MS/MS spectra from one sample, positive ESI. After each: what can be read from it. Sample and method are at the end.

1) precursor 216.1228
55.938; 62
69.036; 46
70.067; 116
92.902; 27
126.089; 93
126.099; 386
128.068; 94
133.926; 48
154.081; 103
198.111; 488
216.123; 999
Ion formula C10H18NO4+; adduct and structure open. This scan alone may not settle the call. Elutes at 1876 s.

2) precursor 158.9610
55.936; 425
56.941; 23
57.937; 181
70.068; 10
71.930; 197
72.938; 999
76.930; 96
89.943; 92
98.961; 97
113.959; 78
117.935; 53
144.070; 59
Likely inorganic or metal-containing ion. Elutes at 1877 s.

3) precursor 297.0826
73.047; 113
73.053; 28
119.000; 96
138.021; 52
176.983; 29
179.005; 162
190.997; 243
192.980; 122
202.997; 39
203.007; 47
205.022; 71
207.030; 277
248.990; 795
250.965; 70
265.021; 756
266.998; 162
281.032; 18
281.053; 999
Likely siloxane background ion. Elutes at 1878 s.

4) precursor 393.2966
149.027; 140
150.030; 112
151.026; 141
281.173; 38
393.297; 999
[M+Na]+ of C22H42O4: Di(2-ethylhexyl) adipate, CCCCC(CC)COC(=O)CCCCC(=O)OCC(CC)CCCC. Elutes at 1878 s.

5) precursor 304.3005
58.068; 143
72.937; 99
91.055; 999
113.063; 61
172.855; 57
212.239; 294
Tentative formulas, best first: C21H38N+ (57% of fragment height). Assuming C21H38N+: fragment formulas: 212.239 C14H30N+, 91.055 C7H7+. Elutes at 1879 s.

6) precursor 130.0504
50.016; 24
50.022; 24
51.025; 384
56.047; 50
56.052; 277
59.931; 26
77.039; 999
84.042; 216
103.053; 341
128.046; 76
Ion formula C5H8NO3+; adduct and structure open. Some main peaks are unassigned, so the spectrum may be mixed. Elutes at 1880 s.

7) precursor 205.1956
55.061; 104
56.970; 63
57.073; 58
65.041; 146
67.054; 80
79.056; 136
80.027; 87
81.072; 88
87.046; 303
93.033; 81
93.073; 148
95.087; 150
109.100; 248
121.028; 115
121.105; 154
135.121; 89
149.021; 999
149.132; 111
Best ion formula, uncertain: C15H25+. The call may need more than this one scan. Some main peaks are unassigned, so the spectrum may be mixed. Elutes at 1880 s.

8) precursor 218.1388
55.940; 38
56.052; 13
70.066; 43 = C4H8N+
84.083; 299
110.098; 36
126.093; 29
128.102; 336
156.106; 107
182.111; 23
200.130; 999 = C10H18NO3+
216.073; 25
Best ion formula, uncertain: C10H20NO4+. The call may need more than this one scan. Elutes at 1880 s.

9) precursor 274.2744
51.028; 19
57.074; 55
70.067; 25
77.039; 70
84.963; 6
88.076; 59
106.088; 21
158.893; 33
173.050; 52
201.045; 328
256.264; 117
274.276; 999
Ion formula C16H36NO2+; adduct and structure open. Elutes at 1880 s.

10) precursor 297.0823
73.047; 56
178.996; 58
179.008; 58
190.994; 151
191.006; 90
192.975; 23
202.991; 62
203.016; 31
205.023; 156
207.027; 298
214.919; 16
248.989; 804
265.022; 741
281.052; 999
Likely siloxane background ion. Elutes at 1880 s.

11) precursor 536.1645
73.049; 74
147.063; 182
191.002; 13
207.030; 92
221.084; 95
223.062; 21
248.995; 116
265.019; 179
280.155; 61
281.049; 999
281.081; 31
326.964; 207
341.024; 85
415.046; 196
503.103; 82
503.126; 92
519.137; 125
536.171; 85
Likely siloxane background ion. Elutes at 1882 s.

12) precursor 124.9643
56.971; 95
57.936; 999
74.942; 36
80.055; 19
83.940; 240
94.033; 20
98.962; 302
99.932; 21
Likely inorganic or metal-containing ion. Elutes at 1883 s.

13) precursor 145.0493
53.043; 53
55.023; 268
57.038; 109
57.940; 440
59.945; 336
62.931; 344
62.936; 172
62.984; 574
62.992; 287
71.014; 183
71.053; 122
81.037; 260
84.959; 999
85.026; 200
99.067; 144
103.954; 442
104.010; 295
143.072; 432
Best ion formula, uncertain: C6H9O4+. Some main peaks are unassigned, so the spectrum may be mixed. Elutes at 1883 s.

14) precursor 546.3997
89.063; 88
133.081; 215
135.083; 36
291.234; 53 = C19H31O2+
335.248; 227
403.206; 249
529.351; 71
529.401; 999
Ion formula C29H56NO8+; adduct and structure open. This scan alone may not settle the call. Elutes at 1898 s.

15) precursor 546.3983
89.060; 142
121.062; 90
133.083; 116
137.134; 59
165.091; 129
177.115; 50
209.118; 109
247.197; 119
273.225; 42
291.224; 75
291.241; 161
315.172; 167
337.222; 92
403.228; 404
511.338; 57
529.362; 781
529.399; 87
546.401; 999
Ion formula C29H56NO8+; adduct and structure open. This scan alone may not settle the call. Elutes at 1902 s.

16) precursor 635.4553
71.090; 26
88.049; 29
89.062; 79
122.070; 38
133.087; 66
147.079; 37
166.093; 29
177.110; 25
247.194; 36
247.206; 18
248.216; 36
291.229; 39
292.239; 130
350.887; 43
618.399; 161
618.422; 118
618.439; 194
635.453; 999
Best ion formula, uncertain: C33H64NO10+. The selected precursor is its M+1 isotope peak. Elutes at 1902 s.

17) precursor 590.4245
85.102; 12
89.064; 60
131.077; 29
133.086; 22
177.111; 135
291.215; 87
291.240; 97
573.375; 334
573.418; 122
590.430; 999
Best ion formula, uncertain: C31H60NO9+. Elutes at 1903 s.

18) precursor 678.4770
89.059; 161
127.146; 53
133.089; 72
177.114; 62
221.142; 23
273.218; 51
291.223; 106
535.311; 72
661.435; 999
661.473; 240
Best ion formula, uncertain: C35H68NO11+. This scan alone may not settle the call. Elutes at 1903 s.

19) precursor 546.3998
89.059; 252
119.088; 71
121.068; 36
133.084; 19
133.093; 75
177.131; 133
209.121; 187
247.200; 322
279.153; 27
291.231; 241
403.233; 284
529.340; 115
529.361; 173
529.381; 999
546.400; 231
Ion formula C29H56NO8+; adduct and structure open. This scan alone may not settle the call. Elutes at 1905 s.

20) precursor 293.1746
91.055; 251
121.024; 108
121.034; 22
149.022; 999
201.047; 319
Best ion formula, uncertain: C17H25O4+. This scan alone may not settle the call. Some main peaks are unassigned, so the spectrum may be mixed. Elutes at 1908 s.

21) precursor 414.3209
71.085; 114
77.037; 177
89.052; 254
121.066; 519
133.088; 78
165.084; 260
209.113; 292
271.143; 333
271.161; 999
Best ion formula, uncertain: C23H44NO5+. Elutes at 1909 s.

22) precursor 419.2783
57.075; 15
71.088; 101
85.103; 28
149.023; 378 = C8H5O3+
293.139; 17
419.279; 999 = C23H40NaO5+ precursor
Best ion formula, uncertain: C23H40NaO5+. This ion alone may not settle the call. Elutes at 1909 s.

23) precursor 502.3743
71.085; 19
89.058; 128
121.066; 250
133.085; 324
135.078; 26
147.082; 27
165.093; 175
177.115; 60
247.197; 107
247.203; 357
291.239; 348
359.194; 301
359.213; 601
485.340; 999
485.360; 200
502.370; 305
Best ion formula, uncertain: C27H52NO7+. This scan alone may not settle the call. Some main peaks are unassigned, so the spectrum may be mixed. Elutes at 1911 s.

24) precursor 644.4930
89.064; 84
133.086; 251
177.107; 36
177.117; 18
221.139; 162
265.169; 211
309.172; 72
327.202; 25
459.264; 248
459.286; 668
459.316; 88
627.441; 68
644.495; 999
Ion formula C32H70NO11+; adduct and structure open. This scan alone may not settle the call. Elutes at 1928 s.

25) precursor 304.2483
55.057; 99
57.072; 48
65.041; 55
67.058; 69
69.072; 873
71.051; 34
83.083; 74
91.055; 560 = C7H7+
105.070; 56 = C8H9+
111.117; 999 = C8H15+
113.062; 29
128.868; 62
139.109; 181
172.870; 36
185.116; 37
199.163; 40
199.174; 49
212.239; 447 = C14H30N+
Best ion formula, uncertain: C16H34NO4+. This ion alone may not settle the call. Elutes at 1929 s.

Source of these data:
Source given for the study: vinegar
MS platform: Agilent 5977B,  TripleTOF5600
Sample: material: commercial vinegar
Project: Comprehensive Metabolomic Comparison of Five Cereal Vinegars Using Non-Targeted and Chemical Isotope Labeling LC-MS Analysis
Tags: GC-MS, LC-MS
